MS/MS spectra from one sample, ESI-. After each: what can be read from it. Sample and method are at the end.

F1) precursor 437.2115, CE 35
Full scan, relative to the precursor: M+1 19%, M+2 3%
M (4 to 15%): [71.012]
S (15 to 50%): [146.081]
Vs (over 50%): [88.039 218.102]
The ion is C18H33N2O10-. Eluted at 3.0 min.

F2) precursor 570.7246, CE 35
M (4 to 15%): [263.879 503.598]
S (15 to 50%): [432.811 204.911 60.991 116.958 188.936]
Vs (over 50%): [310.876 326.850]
Reads as inorganic or metal-containing ion. Confidence 0.80. Eluted at 18.9 min.

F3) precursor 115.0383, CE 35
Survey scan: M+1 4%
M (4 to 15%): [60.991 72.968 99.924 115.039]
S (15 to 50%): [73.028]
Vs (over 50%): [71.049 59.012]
Losses from the precursor: C2H2O to 73.028, CO2 to 71.049. Eluted at 2.4 min.

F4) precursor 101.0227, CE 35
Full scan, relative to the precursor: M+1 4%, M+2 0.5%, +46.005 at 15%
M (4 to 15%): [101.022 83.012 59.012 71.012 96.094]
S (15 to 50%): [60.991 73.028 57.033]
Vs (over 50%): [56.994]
Losses from the precursor: CO to 73.028, CO2 to 57.033. Eluted at 6.2 min.

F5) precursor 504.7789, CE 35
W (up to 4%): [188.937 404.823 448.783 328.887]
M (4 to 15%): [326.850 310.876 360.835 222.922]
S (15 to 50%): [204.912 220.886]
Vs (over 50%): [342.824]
Reads as inorganic or metal-containing ion. Confidence 0.80. Eluted at 18.9 min.

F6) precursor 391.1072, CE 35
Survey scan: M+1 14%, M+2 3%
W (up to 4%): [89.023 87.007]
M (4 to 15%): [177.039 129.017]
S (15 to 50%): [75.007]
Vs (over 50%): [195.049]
Best ion formula, uncertain: C12H23O14-. Another ion of the same compound would help confirm this. Eluted at 7.0 min.

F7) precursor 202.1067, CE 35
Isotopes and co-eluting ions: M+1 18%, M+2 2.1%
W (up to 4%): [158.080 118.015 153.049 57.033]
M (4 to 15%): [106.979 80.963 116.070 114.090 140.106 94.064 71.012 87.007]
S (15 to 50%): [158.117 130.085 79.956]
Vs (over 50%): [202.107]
Best ion formula, uncertain: C9H16NO4-. This spectrum alone may not be enough to confirm it. Eluted at 2.1 min.

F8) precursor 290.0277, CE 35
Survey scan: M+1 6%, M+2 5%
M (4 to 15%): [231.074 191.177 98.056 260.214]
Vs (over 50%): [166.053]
Tentative formulas, best first: C13H13BrN3-, score 0.27. Eluted at 27.5 min.

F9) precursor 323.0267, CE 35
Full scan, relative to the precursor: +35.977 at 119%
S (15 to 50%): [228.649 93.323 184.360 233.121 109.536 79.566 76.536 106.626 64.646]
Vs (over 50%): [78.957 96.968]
Likely formula C9H13N2O9P ([M-H]-, ion C9H12N2O9P-). Much of the strong signal is not assigned to this ion. Eluted at 9.7 min.

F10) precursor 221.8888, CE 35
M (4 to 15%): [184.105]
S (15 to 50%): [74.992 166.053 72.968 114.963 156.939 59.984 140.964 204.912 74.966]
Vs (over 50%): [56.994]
Reads as inorganic or metal-containing ion. Confidence 0.80. The spectrum may be mixed. Eluted at 19.7 min.

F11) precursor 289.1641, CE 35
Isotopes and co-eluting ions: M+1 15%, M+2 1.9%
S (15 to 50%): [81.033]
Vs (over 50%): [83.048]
Likely formula C14H26O6 ([M-H]-, ion C14H25O6-). Much of the strong signal is not assigned to this ion. Eluted at 1.6 min.

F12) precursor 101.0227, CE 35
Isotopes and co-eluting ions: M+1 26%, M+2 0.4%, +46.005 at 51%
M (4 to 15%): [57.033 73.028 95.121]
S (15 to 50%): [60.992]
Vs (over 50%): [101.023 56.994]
Losses from the precursor: CO to 73.028, CO2 to 57.033. Eluted at 8.8 min.

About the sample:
Species: Mus musculus
Acquired on: Thermo Q Exactive Orbitrap
Study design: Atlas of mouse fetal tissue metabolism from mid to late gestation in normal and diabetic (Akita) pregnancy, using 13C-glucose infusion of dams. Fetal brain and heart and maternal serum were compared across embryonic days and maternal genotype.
Material: fetal brain
Treatment: 13C-glucose infusion of dam for 3 hours
Health: normal pregnancy (euglycemic)
Time: embryonic day 10
Genotype: wild type dam
Project: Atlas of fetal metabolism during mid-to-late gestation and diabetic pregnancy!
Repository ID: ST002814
